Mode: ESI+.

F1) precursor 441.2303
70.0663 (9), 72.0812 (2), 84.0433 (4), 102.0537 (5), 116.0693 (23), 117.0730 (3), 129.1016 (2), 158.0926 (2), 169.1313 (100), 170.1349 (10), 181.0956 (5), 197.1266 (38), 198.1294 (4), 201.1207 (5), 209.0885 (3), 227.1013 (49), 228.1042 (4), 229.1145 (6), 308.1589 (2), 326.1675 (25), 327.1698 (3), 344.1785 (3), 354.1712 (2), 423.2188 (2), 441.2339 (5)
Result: Likely formula C20H32N4O7 ([M+H]+, ion C20H33N4O7+). Class: Polypeptides. Estimated probability 0.98. tR 1.2 min.
Chance of each structure for C20H32N4O7 [M+H]+: CC(C)C(NC(=O)C1CCCN1)C(=O)NC(CCC(=O)O)C(=O)N1CCCC1C(=O)O (in silico), p=22% | none of these, p=78%
Annotated peaks: m/z 441.2339 C20H33N4O7+ precursor | m/z 326.1675 C15H24N3O5+ | m/z 229.1145 C5H17N4O6+ | m/z 227.1013 C10H15N2O4+ | m/z 197.1266 C10H17N2O2+ | m/z 181.0956 C9H13N2O2+ | m/z 116.0693 C5H10NO2+ | m/z 102.0537 C4H8NO2+ | m/z 84.0433 C4H6NO+

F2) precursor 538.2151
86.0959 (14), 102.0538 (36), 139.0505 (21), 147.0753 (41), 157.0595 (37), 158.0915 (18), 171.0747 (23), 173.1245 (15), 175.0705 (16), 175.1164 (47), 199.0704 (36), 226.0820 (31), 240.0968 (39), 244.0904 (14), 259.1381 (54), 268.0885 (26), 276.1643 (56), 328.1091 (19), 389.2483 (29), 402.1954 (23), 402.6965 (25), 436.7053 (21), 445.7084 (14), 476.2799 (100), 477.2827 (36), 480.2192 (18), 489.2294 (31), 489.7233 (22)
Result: Low-mass fragments fit 157.0595 C6H9N2O3+, 147.0753 C5H11N2O3+, 102.0538 C4H8NO2+, 86.0959 C5H12N+. No confident formula. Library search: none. tR 1.1 min.

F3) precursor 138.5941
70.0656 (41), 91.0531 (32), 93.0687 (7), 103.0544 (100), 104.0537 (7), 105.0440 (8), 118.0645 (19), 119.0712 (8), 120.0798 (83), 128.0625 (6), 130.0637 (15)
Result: No confident formula. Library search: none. tR 0.5 min.

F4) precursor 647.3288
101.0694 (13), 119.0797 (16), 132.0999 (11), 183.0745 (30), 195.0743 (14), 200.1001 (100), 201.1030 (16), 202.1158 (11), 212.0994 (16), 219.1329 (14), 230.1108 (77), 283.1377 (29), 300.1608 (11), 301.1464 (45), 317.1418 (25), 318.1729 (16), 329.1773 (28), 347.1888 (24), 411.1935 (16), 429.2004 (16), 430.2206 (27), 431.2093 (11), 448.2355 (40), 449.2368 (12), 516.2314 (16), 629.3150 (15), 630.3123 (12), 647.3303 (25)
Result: Precursor loses H2O to 629.3150. Low-mass fragments fit 119.0797 C4H11N2O2+, 101.0694 C4H9N2O+. No confident formula. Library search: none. tR 1.4 min.

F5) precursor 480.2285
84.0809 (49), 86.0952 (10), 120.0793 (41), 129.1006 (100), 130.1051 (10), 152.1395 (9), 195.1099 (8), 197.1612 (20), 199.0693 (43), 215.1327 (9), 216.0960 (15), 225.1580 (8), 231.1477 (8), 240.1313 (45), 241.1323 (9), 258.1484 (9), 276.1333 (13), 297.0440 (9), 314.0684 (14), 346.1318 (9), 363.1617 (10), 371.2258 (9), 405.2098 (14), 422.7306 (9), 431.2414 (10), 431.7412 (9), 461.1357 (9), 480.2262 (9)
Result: Low-mass fragments fit 86.0952 C5H12N+, 84.0809 C5H10N+. Often a marker: 84.0809 (lysine or pipecolate immonium); isomers are possible. No confident formula. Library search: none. tR 1.4 min.

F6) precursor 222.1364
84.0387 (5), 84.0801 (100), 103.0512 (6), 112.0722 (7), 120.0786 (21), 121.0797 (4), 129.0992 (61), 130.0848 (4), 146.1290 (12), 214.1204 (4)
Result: Low-mass fragments fit 146.1290 C6H16N3O+, 84.0801 C5H10N+. Often a marker: 84.0801 (lysine or pipecolate immonium); isomers are possible. Candidate ion formulas, none certain: C10H16N5O+ (score 0.10, explains 60%). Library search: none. tR 1.6 min.

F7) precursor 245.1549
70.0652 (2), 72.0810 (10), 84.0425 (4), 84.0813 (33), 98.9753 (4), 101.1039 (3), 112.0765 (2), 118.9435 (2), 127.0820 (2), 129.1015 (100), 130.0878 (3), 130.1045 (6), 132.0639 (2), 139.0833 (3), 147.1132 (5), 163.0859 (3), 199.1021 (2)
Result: Low-mass fragments fit 84.0813 C5H10N+, 72.0810 C4H10N+. Often a marker: 84.0813 (lysine or pipecolate immonium); isomers are possible. No confident formula. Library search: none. tR 0.5 min.

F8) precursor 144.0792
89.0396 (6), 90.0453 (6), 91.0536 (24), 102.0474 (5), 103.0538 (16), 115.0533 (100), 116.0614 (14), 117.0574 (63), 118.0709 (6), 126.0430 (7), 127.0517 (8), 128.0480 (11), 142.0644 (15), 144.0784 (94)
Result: Low-mass fragments fit 142.0644 C10H8N+, 115.0533 C9H7+, 103.0538 C8H7+, 91.0536 C7H7+. Often a marker: 91.0536 (benzyl or tropylium); isomers are possible. No confident formula. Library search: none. tR 1.3 min.

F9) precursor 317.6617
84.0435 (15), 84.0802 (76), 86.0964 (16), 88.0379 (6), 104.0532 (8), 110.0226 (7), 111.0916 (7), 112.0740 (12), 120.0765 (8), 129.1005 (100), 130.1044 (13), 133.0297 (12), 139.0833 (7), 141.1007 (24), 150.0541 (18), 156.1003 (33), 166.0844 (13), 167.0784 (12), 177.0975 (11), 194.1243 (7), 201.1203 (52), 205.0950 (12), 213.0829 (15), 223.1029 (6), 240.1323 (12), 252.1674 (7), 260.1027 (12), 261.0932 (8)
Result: Low-mass fragments fit 111.0916 C6H11N2+, 88.0379 C3H6NO2+, 86.0964 C5H12N+, 84.0802 C5H10N+, 84.0435 C4H6NO+. Often a marker: 86.0964 (leucine or isoleucine immonium), 84.0802 (lysine or pipecolate immonium); isomers are possible. No confident formula. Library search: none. tR 1.4 min.

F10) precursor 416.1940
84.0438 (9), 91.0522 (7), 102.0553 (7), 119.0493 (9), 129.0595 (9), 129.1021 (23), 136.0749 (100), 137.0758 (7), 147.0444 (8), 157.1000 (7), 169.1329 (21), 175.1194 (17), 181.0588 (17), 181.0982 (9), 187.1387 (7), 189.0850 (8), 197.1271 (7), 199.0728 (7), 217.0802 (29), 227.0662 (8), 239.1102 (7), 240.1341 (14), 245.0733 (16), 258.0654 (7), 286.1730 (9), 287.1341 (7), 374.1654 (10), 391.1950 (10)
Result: Low-mass fragments fit 157.1000 C12H13+, 102.0553 C4H8NO2+, 84.0438 C4H6NO+. No confident formula. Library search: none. tR 0.8 min.

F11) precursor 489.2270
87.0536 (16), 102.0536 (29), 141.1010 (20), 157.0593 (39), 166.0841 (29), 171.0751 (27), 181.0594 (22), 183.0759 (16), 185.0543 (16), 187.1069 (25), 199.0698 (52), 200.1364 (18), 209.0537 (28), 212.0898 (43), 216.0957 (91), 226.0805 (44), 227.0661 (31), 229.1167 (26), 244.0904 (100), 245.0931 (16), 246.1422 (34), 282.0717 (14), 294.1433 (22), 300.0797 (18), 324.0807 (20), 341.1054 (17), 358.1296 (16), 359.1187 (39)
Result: [M+H]+ of C19H32N6O9; a weak lead is CCC(C)C(NC(=O)C(CC(N)=O)NC(=O)C(CCC(=O)O)NC(=O)C(N)CC(N)=O)C(=O)O or something close to it. Estimated probability 0.52. tR 1.0 min.
Chance of each structure for C19H32N6O9 [M+H]+: CCC(C)C(NC(=O)C(CC(N)=O)NC(=O)C(CCC(=O)O)NC(=O)C(N)CC(N)=O)C(=O)O, p=25% | CC(C)CC(NC(=O)C(CC(N)=O)NC(=O)C(CCC(=O)O)NC(=O)C(N)CC(N)=O)C(=O)O (in silico), p=8% | none of these, p=67%
Annotated peaks: m/z 359.1187 C13H19N4O8+ | m/z 324.0807 C15H16O8+• | m/z 294.1433 C14H20N3O4+ | m/z 282.0717 C11H12N3O6+ | m/z 226.0805 C9H12N3O4+ | m/z 216.0957 C8H14N3O4+ | m/z 212.0898 C10H14NO4+ | m/z 209.0537 C9H9N2O4+ | m/z 199.0698 C8H11N2O4+ | m/z 187.1069 C8H15N2O3+ | m/z 185.0543 C7H9N2O4+ | m/z 183.0759 C8H11N2O3+ | m/z 181.0594 C8H9N2O3+ | m/z 171.0751 C7H11N2O3+ | m/z 166.0841 C7H10N4O+• | m/z 157.0593 C6H9N2O3+ | m/z 141.1010 C7H13N2O+ | m/z 102.0536 C4H8NO2+

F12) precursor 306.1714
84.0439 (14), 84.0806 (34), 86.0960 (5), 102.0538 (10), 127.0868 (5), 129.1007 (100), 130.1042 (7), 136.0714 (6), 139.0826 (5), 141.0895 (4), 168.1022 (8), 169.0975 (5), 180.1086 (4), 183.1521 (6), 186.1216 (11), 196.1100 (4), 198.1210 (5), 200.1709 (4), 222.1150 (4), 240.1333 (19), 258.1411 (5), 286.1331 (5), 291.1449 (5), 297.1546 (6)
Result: Low-mass fragments fit 168.1022 C9H14NO2+, 102.0538 C4H8NO2+, 84.0806 C5H10N+, 84.0439 C4H6NO+. Often a marker: 84.0806 (lysine or pipecolate immonium); isomers are possible. No confident formula. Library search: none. tR 1.4 min.

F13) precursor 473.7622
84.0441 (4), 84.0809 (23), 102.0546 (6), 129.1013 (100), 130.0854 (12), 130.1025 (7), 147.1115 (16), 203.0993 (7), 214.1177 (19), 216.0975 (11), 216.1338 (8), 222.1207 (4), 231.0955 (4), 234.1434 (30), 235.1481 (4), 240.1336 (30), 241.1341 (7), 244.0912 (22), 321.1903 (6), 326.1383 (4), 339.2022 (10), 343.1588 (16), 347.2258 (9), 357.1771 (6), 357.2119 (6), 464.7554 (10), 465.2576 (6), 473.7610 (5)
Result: Low-mass fragments fit 147.1115 C6H15N2O2+, 102.0546 C4H8NO2+, 84.0809 C5H10N+. Often a marker: 84.0809 (lysine or pipecolate immonium); isomers are possible. No confident formula. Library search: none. tR 0.7 min.

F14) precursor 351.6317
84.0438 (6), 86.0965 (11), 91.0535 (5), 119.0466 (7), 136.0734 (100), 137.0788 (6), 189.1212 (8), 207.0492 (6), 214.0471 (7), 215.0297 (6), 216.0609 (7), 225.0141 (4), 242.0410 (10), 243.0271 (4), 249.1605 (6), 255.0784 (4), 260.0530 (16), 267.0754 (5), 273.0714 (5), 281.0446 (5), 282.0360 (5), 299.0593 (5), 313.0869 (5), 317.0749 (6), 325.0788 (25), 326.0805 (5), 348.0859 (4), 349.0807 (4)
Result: Low-mass fragments fit 86.0965 C5H12N+, 84.0438 C4H6NO+. No confident formula. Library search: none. tR 1.2 min.

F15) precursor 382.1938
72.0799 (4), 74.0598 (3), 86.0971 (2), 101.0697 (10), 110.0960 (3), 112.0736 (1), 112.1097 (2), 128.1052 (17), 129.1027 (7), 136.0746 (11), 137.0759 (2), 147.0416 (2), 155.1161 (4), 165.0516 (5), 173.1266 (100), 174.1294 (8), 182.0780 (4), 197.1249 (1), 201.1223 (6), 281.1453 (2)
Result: Likely formula C18H27N3O6 ([M+H]+, ion C18H28N3O6+). A better scan would help confirm this. Estimated probability 0.90. tR 1.2 min.
Chance of each structure for C18H27N3O6 [M+H]+: Thr-Val-Tyr, CC(C)C(NC(=O)C(N)C(C)O)C(=O)NC(Cc1ccc(O)cc1)C(=O)O, p=45% | none of these, p=55%
Annotated peaks: m/z 201.1223 C9H17N2O3+ | m/z 173.1266 C8H17N2O2+ | m/z 155.1161 C8H15N2O+ | m/z 136.0746 C8H10NO+ | m/z 129.1027 C6H13N2O+ | m/z 128.1052 C7H14NO+ | m/z 101.0697 C4H9N2O+

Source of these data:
Source: Mus musculus
MS platform: impact
Method: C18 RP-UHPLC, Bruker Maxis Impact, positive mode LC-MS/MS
Keywords: GNPS, Metabolomics, mus musculus
Repository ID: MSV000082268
